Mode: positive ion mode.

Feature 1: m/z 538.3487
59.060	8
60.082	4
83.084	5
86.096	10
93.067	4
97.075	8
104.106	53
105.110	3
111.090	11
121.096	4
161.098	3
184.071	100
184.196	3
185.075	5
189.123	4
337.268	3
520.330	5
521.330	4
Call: Ion C26H53NO8P+, likely [M+H]+ of C26H52NO8P; structure open. Class: Glycerophospholipids. A better scan would help confirm this. RT 38.4 min.
Fragment ions: 184.071 = C5H15NO4P+; 104.106 = C5H14NO+; 86.096 = C5H12N+; 83.084 = C6H11+

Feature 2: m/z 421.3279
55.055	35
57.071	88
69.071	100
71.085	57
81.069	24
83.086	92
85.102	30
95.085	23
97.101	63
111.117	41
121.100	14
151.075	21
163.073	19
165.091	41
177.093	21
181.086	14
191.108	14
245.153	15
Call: Ion C26H45O4+, likely [M+H]+ of C26H44O4; structure open. A better scan would help confirm this. RT 38.5 min.
Fragment ions: 181.086 = C10H13O3+; 165.091 = C10H13O2+; 151.075 = C9H11O2+; 121.100 = C9H13+; 111.117 = C8H15+; 97.101 = C7H13+; 95.085 = C7H11+; 85.102 = C6H13+; 83.086 = C6H11+; 81.069 = C6H9+; 71.085 = C5H11+; 69.071 = C5H9+; 57.071 = C4H9+

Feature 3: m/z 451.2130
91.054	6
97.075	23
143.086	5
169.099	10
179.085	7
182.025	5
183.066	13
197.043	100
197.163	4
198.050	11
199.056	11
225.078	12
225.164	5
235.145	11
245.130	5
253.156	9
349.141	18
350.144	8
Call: Small ions: 143.086 C11H11+, 97.075 C5H9N2+, 91.054 C7H7+. RT 38.7 min.

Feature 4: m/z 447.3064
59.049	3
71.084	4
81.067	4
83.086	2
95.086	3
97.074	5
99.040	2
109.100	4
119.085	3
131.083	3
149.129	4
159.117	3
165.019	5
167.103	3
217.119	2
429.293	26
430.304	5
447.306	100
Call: Tentative composition C27H43O5+. A better scan would help confirm this. RT 39.0 min.

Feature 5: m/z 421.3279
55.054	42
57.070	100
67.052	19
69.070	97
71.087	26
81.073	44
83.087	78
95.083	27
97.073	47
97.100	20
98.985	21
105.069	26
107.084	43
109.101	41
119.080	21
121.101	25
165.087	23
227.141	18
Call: Ion C26H45O4+, likely [M+H]+ of C26H44O4; structure open. RT 39.2 min.
Fragment ions: 227.141 = C16H19O+; 121.101 = C9H13+; 109.101 = C8H13+; 107.084 = C8H11+; 105.069 = C8H9+; 97.100 = C7H13+; 69.070 = C5H9+; 57.070 = C4H9+; 55.054 = C4H7+

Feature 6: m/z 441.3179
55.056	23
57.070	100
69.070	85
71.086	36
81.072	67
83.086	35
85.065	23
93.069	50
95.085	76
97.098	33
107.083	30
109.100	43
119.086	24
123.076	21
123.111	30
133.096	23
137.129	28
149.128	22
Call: Tentative composition C25H45O6+. A better scan would help confirm this. RT 39.3 min.

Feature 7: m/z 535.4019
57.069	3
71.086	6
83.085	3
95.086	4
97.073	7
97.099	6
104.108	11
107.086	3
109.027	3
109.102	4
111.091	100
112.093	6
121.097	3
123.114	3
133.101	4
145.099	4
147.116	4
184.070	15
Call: Small ions: 111.091 C6H11N2+, 104.108 C5H14NO+, 71.086 C5H11+. RT 39.3 min.

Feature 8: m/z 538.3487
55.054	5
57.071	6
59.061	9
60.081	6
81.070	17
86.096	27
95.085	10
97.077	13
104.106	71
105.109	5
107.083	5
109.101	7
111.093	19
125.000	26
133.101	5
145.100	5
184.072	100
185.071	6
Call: Ion C26H53NO8P+, likely [M+H]+ of C26H52NO8P; structure open. Class: Glycerophospholipids. A better scan would help confirm this. RT 39.4 min.
Fragment ions: 184.072 = C5H15NO4P+; 145.100 = C11H13+; 133.101 = C10H13+; 125.000 = C2H6O4P+; 109.101 = C8H13+; 104.106 = C5H14NO+; 95.085 = C7H11+; 86.096 = C5H12N+; 81.070 = C6H9+; 60.081 = C3H10N+; 55.054 = C4H7+

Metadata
Organism: Sarcandra hainanensis
Acquired on: 6520B Q-TOF LC/MS
Material: plant extract
Title: UPLC-MS/MS data of Sarcandra hainanensis extract
MassIVE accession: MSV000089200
